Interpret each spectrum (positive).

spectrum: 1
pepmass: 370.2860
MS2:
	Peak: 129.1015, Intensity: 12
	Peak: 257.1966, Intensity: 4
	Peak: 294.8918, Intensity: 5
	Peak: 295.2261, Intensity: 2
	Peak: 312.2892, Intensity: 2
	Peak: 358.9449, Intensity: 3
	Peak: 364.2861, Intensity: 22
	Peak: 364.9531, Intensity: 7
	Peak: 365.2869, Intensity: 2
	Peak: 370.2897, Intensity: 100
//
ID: No formula scored well. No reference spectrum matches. RT 6.0 min.

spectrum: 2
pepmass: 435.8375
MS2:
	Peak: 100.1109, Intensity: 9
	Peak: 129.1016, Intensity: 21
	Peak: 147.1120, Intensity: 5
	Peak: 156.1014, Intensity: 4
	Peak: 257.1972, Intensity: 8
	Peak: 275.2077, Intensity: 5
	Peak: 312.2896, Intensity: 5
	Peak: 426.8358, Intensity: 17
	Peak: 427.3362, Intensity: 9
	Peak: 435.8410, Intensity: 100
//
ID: Fragments with one fitting formula: 100.1109 C6H14N+. No formula scored well. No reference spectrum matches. RT 6.6 min.

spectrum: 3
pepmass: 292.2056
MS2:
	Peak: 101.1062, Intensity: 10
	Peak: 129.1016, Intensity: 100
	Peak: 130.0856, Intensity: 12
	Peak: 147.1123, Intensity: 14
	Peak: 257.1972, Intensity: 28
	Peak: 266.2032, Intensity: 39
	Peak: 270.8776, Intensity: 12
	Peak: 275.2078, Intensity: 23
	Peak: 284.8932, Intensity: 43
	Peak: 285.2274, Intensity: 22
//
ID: Fragments with one fitting formula: 101.1062 C5H13N2+. No formula scored well. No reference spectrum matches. RT 6.5 min.

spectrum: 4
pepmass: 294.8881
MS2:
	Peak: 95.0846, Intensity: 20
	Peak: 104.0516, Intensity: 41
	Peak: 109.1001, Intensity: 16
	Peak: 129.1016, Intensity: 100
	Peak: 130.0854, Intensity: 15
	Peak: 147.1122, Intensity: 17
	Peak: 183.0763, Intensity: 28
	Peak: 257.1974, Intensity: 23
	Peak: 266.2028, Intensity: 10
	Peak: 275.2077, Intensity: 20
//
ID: No formula scored well. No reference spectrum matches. RT 6.0 min.

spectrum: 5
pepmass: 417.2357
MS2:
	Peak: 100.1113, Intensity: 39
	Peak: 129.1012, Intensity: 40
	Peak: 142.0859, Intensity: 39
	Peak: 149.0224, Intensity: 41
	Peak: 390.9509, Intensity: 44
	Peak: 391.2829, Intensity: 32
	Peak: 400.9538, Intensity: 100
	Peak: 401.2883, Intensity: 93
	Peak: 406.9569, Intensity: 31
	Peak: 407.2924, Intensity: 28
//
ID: Best ion formula, uncertain: C23H33N2O5+. A better scan would help confirm this. Some main peaks are unassigned, so the spectrum may be mixed. RT 5.6 min.

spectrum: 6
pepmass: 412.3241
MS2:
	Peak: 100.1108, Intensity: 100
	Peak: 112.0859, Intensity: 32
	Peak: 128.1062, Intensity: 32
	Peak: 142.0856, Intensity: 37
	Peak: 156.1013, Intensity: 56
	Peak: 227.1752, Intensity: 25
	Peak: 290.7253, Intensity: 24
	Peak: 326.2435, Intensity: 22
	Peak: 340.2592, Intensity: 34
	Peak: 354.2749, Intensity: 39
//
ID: Fragments with one fitting formula: 100.1108 C6H14N+. No formula scored well. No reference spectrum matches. RT 6.4 min.

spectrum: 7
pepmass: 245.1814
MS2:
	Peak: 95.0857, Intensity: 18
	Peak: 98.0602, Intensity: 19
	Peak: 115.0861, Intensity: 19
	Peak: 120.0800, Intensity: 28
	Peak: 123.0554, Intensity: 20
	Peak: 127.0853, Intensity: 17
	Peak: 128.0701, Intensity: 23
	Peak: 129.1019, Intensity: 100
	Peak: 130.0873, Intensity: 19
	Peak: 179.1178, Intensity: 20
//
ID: Tentative formulas, best first: C12H25N2O3+, score 0.31. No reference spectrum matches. RT 5.8 min.

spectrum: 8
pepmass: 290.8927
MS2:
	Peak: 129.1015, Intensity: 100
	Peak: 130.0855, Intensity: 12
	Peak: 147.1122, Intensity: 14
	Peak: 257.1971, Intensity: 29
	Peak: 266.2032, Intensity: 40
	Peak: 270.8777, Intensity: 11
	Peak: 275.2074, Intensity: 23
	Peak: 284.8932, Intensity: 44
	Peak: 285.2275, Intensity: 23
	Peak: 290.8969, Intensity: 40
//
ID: No formula scored well. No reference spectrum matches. RT 6.5 min.

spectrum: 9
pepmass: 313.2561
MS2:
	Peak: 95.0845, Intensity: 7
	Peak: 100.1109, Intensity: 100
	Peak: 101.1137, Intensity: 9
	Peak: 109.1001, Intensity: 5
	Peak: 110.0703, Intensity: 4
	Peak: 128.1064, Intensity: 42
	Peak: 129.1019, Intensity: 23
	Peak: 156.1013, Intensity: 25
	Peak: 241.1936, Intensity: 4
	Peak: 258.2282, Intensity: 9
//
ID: Fragments with one fitting formula: 100.1109 C6H14N+. Tentative formulas, best first: C16H33N4O2+, score 0.11. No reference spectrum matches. RT 5.6 min.

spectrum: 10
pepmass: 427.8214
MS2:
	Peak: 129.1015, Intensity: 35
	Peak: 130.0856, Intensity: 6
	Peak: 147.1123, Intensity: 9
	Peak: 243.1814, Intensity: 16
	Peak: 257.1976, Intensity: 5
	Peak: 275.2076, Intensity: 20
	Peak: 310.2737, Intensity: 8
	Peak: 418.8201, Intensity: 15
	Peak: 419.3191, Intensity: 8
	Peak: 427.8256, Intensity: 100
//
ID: No formula scored well. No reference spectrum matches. RT 6.2 min.

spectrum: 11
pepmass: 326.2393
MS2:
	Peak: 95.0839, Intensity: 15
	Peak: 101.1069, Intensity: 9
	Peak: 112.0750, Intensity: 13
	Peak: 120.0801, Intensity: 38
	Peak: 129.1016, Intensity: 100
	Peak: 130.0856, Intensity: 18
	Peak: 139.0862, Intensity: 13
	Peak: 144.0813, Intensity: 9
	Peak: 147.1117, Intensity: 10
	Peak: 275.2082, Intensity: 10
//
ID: Fragments with one fitting formula: 101.1069 C5H13N2+. No formula scored well. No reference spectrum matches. RT 6.1 min.

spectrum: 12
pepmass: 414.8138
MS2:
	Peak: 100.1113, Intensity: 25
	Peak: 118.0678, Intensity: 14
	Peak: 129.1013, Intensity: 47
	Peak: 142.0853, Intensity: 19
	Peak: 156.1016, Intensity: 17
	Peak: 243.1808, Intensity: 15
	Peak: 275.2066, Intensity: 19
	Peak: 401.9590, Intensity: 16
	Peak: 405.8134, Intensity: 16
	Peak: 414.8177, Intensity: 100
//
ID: Fragments with one fitting formula: 100.1113 C6H14N+. No formula scored well. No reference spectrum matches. RT 5.9 min.

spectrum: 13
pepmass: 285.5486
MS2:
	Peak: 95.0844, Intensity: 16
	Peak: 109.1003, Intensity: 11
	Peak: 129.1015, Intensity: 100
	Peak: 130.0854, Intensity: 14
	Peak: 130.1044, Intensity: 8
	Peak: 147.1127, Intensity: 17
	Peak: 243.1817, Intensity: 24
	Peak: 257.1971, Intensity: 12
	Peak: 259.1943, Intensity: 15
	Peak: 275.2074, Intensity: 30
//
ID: No formula scored well. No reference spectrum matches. RT 6.2 min.

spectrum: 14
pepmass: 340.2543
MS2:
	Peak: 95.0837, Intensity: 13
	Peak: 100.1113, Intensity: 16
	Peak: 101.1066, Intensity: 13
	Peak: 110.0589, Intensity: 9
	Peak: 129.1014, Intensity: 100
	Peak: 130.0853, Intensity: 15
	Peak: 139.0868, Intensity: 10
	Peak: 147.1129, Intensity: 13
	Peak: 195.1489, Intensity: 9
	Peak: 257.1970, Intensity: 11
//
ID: Fragments with one fitting formula: 101.1066 C5H13N2+, 100.1113 C6H14N+. No formula scored well. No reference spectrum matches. RT 6.4 min.

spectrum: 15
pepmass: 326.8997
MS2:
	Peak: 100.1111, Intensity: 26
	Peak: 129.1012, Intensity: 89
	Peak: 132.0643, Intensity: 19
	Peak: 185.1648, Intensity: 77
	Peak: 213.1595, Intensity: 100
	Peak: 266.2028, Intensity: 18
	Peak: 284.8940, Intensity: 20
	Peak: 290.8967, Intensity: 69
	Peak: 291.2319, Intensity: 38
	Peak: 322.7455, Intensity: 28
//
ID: Fragments with one fitting formula: 100.1111 C6H14N+. No formula scored well. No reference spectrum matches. RT 6.5 min.

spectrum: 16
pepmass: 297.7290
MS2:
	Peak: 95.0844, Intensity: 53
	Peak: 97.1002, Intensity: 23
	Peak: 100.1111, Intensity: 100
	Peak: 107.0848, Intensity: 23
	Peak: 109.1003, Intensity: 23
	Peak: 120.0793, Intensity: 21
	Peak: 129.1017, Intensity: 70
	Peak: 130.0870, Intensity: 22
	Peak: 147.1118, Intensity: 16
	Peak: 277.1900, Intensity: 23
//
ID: Fragments with one fitting formula: 97.1002 C7H13+. No formula scored well. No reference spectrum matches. RT 5.7 min.

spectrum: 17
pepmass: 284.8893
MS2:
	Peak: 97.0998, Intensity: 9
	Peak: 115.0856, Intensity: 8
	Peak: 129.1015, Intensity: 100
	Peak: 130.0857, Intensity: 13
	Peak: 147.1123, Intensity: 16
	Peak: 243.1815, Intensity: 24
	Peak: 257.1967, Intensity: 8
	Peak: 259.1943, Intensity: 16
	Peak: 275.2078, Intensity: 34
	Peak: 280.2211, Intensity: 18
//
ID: No formula scored well. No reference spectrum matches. RT 6.6 min.

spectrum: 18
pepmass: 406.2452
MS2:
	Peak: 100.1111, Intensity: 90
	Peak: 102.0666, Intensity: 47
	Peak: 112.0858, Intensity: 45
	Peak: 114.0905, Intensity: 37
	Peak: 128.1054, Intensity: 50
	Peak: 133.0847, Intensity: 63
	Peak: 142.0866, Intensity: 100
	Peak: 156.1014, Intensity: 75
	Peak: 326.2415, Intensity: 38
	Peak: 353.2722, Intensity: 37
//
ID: Fragments with one fitting formula: 100.1111 C6H14N+. No formula scored well. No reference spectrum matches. RT 5.7 min.

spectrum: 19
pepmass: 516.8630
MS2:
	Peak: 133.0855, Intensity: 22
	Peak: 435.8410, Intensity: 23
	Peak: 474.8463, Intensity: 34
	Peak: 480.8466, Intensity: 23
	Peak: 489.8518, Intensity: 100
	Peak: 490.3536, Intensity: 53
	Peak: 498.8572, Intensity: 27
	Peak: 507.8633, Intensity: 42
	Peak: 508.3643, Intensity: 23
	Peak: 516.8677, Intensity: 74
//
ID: Mass differences fit HCN to 489.8518, 2 H2O to 480.8466. No formula scored well. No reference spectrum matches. RT 6.5 min.

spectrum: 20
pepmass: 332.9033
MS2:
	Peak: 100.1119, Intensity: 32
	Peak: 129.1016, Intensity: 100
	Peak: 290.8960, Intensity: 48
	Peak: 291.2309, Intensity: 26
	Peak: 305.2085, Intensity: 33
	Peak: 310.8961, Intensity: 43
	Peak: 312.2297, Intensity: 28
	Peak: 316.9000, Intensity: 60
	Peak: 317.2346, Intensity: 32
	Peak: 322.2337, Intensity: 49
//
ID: Mass differences fit C2H2O to 290.8960. Fragments with one fitting formula: 100.1119 C6H14N+. No formula scored well. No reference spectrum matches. RT 6.5 min.

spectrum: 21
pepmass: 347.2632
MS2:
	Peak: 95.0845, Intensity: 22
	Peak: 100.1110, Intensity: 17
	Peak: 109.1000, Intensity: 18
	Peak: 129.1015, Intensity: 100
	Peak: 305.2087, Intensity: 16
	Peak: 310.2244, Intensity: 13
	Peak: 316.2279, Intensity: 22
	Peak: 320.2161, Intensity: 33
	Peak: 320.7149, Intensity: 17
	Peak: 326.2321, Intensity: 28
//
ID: Fragments with one fitting formula: 100.1110 C6H14N+. No formula scored well. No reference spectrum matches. RT 6.1 min.

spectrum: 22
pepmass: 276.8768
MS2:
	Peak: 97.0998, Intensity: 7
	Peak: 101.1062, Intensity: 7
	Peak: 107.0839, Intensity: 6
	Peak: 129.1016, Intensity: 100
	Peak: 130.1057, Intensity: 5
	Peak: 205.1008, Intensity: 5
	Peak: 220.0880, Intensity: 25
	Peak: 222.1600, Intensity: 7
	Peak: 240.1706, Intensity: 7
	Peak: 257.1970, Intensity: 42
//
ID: No formula scored well. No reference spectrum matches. RT 5.9 min.

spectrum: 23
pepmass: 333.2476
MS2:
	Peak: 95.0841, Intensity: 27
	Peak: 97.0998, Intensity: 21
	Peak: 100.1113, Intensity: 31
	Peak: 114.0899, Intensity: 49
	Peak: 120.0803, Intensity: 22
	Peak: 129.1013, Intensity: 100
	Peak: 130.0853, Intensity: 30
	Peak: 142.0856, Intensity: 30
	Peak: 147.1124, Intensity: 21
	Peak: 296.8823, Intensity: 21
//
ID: Fragments with one fitting formula: 100.1113 C6H14N+, 97.0998 C7H13+. Tentative formulas, best first: C15H33N4O4+, score 0.12. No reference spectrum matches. RT 5.8 min.

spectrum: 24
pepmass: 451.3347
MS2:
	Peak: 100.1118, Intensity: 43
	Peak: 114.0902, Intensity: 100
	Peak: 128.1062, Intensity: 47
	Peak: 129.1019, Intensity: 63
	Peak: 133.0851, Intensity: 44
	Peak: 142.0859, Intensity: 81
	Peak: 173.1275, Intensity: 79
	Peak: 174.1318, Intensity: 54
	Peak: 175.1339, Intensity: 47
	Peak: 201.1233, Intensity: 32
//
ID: Fragments with one fitting formula: 100.1118 C6H14N+. No formula scored well. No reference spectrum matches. RT 5.8 min.

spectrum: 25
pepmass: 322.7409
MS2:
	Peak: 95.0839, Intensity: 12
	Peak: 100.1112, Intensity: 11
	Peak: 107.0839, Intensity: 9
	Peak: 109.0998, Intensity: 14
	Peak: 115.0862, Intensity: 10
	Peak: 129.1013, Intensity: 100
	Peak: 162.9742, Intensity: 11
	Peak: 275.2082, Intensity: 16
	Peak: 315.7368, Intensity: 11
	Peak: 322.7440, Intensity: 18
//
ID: Fragments with one fitting formula: 115.0862 C5H11N2O+, 100.1112 C6H14N+. No formula scored well. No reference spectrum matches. RT 6.6 min.

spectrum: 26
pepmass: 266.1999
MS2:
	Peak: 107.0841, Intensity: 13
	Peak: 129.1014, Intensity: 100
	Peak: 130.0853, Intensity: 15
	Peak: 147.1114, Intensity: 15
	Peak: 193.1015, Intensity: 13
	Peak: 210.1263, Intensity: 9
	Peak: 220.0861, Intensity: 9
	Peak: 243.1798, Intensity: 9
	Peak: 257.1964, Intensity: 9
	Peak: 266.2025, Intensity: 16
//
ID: No formula scored well. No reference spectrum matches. RT 6.6 min.

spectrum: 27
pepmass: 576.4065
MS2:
	Peak: 114.0905, Intensity: 3
	Peak: 133.0853, Intensity: 4
	Peak: 142.0856, Intensity: 4 "C7H12NO2+"
	Peak: 185.1649, Intensity: 13 "C10H21N2O+"
	Peak: 196.1331, Intensity: 8 "C11H18NO2+"
	Peak: 213.1598, Intensity: 24 "C11H21N2O2+"
	Peak: 326.2435, Intensity: 100
	Peak: 327.2469, Intensity: 16
	Peak: 439.3276, Intensity: 23
	Peak: 440.3301, Intensity: 5
//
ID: C31H54N5O5+; most likely C31H53N5O5 as [M+H]+. No structure assigned. Class: Carboxylic acids and derivatives. RT 6.3 min.
Possible structures for C31H53N5O5 [M+H]+ (probability): CNC(C(=O)NC(C(=O)N(C)C(C(=O)N(C)C(C(=O)NCCc1ccc(O)cc1)C(C)C)C(C)C)C(C)C)C(C)C: 22%; CNC(C(=O)NC(C(=O)N(C)C(C(=O)N(C)C(C(=O)NCCc1ccccc1O)C(C)C)C(C)C)C(C)C)C(C)C (in silico): 6%; not listed: 72%

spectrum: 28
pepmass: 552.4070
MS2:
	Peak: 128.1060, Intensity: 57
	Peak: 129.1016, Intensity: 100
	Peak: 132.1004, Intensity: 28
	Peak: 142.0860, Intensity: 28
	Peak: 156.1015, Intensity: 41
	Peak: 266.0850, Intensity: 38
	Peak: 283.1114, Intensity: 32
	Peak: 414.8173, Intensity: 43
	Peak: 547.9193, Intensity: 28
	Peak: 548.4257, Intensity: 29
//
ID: No formula scored well. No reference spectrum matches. RT 5.8 min.

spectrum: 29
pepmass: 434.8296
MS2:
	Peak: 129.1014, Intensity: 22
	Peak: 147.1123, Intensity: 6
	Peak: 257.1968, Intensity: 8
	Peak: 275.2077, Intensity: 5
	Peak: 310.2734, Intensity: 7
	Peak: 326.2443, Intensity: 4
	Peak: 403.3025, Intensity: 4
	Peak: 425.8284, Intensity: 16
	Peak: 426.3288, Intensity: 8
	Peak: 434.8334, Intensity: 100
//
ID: No formula scored well. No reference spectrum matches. RT 6.2 min.

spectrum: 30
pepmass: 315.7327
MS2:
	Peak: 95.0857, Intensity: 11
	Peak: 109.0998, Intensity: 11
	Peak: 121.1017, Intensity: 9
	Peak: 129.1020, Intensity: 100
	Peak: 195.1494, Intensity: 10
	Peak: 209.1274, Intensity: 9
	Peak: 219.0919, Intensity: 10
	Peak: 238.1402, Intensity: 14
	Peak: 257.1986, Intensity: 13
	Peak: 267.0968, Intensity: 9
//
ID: Fragments with one fitting formula: 95.0857 C7H11+. No formula scored well. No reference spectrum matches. RT 6.3 min.

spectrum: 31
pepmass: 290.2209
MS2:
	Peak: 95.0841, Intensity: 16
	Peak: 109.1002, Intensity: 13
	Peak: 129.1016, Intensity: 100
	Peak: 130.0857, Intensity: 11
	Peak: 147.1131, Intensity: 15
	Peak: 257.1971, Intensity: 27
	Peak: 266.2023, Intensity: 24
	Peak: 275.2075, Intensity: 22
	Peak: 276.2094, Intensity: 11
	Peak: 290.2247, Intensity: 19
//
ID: Tentative formulas, best first: C17H28N3O+, score 0.29. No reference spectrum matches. RT 6.2 min.

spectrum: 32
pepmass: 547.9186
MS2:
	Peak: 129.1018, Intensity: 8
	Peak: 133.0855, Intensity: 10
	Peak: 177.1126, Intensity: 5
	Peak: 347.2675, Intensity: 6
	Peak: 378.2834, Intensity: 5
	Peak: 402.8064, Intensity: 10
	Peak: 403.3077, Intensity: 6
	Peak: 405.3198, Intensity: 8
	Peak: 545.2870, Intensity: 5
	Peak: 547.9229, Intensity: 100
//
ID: No formula scored well. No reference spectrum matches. RT 6.1 min.

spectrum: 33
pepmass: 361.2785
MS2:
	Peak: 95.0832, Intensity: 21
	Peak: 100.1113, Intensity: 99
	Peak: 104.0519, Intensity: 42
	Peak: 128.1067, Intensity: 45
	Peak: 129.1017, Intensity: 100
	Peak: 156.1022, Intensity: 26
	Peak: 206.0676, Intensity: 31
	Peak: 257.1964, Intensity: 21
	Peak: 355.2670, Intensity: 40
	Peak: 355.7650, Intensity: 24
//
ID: Fragments with one fitting formula: 100.1113 C6H14N+. No formula scored well. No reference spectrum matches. RT 6.6 min.

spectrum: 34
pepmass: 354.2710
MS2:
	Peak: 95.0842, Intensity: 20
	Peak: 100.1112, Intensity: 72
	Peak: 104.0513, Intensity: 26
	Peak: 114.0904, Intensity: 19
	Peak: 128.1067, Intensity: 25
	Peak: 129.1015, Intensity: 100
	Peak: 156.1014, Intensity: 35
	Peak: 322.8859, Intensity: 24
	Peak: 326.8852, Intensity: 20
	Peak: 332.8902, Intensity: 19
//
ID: Fragments with one fitting formula: 100.1112 C6H14N+. No formula scored well. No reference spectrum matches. RT 6.3 min.

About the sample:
Species: Photorhabdus or Xenorhabdus
MS platform: impact
Preparation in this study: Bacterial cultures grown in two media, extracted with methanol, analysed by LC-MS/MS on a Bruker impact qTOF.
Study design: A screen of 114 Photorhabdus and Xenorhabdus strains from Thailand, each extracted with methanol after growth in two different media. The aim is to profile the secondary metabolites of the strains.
Material: bacterial culture extract
Method: Bruker impact qTOF LC-MS/MS
Extract: methanol
Project: PhotoXeno Thai screen
